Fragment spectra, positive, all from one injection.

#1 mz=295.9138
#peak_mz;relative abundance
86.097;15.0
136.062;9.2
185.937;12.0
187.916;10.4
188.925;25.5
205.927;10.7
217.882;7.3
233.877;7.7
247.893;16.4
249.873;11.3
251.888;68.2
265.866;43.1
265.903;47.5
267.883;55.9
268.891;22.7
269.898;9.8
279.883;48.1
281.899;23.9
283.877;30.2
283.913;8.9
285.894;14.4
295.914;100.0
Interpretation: Reads as inorganic or metal-containing ion. Eluted at 5.5 min.

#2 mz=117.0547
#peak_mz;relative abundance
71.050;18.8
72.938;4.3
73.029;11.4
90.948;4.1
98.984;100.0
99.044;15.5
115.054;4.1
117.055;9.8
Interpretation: Composition C5H9O3+; not identified further. Some main peaks are unassigned, so the spectrum may be mixed. Eluted at 4.5 min.

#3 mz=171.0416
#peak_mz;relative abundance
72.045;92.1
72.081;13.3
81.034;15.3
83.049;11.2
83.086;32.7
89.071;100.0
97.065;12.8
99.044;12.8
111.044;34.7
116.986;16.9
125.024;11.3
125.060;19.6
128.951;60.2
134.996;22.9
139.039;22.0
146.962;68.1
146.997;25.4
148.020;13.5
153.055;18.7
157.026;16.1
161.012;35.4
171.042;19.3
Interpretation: Composition C9H8NaO2+; not identified further. Another ion of the same compound would help confirm this. Some main peaks are unassigned, so the spectrum may be mixed. Eluted at 5.3 min.

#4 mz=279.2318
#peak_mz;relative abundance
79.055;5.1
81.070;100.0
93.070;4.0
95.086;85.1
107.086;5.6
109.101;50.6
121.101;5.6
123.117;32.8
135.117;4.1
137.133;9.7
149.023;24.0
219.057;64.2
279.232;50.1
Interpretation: Composition C18H31O2+; not identified further. Eluted at 5.3 min.
Peaks: 79.055 = C6H7+ | 81.070 = C6H9+ | 93.070 = C7H9+ | 95.086 = C7H11+ | 107.086 = C8H11+ | 109.101 = C8H13+ | 121.101 = C9H13+ | 123.117 = C9H15+ | 135.117 = C10H15+ | 137.133 = C10H17+ | 279.232 = C18H31O2+ precursor

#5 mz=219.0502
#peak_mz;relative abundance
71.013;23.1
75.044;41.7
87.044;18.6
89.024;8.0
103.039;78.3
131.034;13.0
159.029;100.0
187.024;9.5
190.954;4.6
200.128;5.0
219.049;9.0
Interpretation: C8H11O7+; most likely C8H10O7 as [M+H]+. No structure assigned. Eluted at 5.6 min.
Peaks: 71.013 = C3H3O2+ | 75.044 = C3H7O2+ | 87.044 = C4H7O2+ | 89.024 = C3H5O3+ | 103.039 = C4H7O3+ | 131.034 = C5H7O4+ (C3H4O3 lost) | 159.029 = C6H7O5+ (C2H4O2 lost) | 187.024 = C7H7O6+ (CH4O lost) | 219.049 = C8H11O7+ precursor

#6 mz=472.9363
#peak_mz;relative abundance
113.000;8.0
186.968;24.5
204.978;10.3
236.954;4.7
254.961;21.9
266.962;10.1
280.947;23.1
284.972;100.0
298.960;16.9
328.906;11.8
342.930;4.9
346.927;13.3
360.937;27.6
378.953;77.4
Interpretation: Reads as inorganic or metal-containing ion. Eluted at 5.4 min.

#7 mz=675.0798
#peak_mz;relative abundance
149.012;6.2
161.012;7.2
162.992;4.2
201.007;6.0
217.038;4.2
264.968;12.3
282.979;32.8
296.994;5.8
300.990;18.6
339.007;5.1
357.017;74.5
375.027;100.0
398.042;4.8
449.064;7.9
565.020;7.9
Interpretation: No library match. Ranked ion formulas (unconfirmed): C16H29N4O21P2+ (100% of fragment height). Eluted at 5.0 min.

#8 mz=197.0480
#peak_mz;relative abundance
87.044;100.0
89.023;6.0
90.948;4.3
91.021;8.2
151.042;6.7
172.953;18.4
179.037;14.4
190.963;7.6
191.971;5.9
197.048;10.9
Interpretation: Best ion formula, uncertain: C6H13O5S+. Eluted at 4.6 min.
Peaks: 87.044 = C4H7O2+ | 89.023 = C3H5O3+ | 91.021 = C3H7OS+ | 151.042 = C5H11O3S+ (CH2O2 lost) | 179.037 = C6H11O4S+ (H2O lost) | 197.048 = C6H13O5S+ precursor

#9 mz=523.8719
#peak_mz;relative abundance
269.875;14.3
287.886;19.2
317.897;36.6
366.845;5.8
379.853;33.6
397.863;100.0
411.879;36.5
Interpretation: Reads as inorganic or metal-containing ion. Eluted at 5.4 min.

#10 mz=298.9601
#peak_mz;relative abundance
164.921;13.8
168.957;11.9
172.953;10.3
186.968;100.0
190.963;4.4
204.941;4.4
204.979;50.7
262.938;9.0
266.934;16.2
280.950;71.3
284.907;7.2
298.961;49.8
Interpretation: Reads as inorganic or metal-containing ion. Eluted at 5.5 min.

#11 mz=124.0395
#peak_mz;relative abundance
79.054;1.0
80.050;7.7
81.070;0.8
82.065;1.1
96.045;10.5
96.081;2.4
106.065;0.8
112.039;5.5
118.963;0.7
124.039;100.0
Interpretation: C6H6NO2+; most likely C6H5NO2 as [M+H]+. No structure assigned. Eluted at 4.7 min.
Peaks: 80.050 = C5H6N+ (CO2 lost) | 96.045 = C5H6NO+ (CO lost) | 124.039 = C6H6NO2+ precursor

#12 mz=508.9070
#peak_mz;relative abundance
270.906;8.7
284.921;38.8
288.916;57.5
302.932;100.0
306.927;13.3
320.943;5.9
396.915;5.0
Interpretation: Reads as inorganic or metal-containing ion. Eluted at 5.4 min.

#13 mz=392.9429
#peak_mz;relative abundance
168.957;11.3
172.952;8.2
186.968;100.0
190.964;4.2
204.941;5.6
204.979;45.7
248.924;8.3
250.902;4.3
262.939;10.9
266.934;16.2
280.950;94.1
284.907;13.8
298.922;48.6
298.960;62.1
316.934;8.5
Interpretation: Reads as inorganic or metal-containing ion. Eluted at 5.4 min.

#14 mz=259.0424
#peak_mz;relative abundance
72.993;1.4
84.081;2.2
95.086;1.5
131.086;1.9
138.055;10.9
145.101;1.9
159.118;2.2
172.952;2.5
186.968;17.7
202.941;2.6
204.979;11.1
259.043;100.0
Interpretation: Reads as inorganic or metal-containing ion. Eluted at 5.5 min.

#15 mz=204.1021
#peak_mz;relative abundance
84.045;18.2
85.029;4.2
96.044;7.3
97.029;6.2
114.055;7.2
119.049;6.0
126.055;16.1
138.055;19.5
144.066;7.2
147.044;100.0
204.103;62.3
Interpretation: Tentatively N-cyclopropyl-3-(4-hydroxyphenyl)prop-2-enamide, O=C(C=Cc1ccc(O)cc1)NC1CC1 (C12H13NO2, [M+H]+). Eluted at 5.0 min.
Peaks: 84.045 = C4H6NO+ | 85.029 = C4H5O2+ | 96.044 = C5H6NO+ | 97.029 = C5H5O2+ | 114.055 = C5H8NO2+ (C7H6 lost) | 119.049 = C8H7O+ (C4H7NO lost) | 126.055 = C6H8NO2+ (C6H6 lost) | 138.055 = C7H8NO2+ (C5H6 lost) | 147.044 = C9H7O2+ (C3H7N lost) | 204.103 = C12H14NO2+ precursor
Ranked candidates: N-cyclopropyl-3-(4-hydroxyphenyl)prop-2-enamide, O=C(C=Cc1ccc(O)cc1)NC1CC1 as [M+H]+, p=0.53 | 3-(4-hydroxyphenyl)-N-[(2R)-2-hydroxypropyl]prop-2-enamide, CC(O)CNC(=O)C=Cc1ccc(O)cc1 as [M+H-H2O]+, p=0.08 | other, p=0.39

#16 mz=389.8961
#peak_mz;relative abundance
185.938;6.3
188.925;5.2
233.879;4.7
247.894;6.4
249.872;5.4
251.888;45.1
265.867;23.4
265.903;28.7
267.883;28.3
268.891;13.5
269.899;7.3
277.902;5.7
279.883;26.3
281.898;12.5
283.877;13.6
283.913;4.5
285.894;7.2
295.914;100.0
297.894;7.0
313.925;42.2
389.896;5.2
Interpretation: Reads as inorganic or metal-containing ion. Eluted at 5.4 min.

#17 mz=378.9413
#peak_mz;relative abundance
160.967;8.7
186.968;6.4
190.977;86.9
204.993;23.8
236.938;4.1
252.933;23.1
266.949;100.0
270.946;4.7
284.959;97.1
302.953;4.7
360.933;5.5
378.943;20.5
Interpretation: Reads as inorganic or metal-containing ion. Eluted at 5.4 min.

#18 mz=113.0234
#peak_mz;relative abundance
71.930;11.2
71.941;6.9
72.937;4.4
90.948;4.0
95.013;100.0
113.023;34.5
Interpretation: [M+H]+ of C5H4O3; a weak lead is 2-Furoic acid, O=C(O)c1ccco1 or something close to it. Eluted at 5.2 min.
Peaks: 95.013 = C5H3O2+ (H2O lost) | 113.023 = C5H5O3+ precursor
Ranked candidates for C5H4O3 [M+H]+: 2-Furoic acid, O=C(O)c1ccco1, p=0.42 | 3-Furoic acid, O=C(O)c1ccoc1, p=0.03 | other, p=0.55

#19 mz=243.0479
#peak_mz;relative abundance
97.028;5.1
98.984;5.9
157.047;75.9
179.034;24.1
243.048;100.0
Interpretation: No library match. No confident formula. Mass differences fit C3H2O3 to 157.047. Fragments with one fitting formula: 97.028 C5H5O2+. Eluted at 5.2 min.

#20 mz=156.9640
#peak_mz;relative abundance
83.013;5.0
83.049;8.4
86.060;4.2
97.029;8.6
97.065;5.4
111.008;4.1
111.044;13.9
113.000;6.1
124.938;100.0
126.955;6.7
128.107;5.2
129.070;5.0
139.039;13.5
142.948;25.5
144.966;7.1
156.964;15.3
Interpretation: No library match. No confident formula. Mass differences fit CH4O to 124.938. Eluted at 5.4 min.

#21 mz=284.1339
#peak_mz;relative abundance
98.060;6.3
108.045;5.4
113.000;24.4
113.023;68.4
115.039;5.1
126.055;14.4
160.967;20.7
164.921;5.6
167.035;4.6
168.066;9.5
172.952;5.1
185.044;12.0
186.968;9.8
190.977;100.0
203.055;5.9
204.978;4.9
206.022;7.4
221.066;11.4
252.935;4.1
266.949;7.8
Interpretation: Best ion formula, uncertain: C10H22NO8+. Another ion of the same compound would help confirm this. Some main peaks are unassigned, so the spectrum may be mixed. Eluted at 5.3 min.

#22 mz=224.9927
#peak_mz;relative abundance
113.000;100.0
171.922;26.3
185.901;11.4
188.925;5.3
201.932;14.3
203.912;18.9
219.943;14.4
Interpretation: Reads as inorganic or metal-containing ion. Eluted at 5.4 min.

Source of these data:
Study organism: Solanum lycopersicum
MS platform: Q Exactive
Preparation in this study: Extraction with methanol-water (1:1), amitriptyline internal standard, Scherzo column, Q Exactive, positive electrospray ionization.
Sample metadata: material: soil; method: Scherzo column, positive ESI, Q Exactive; extract: methanol-water (1:1)
Project: Tomato Endophyte Positive Mode
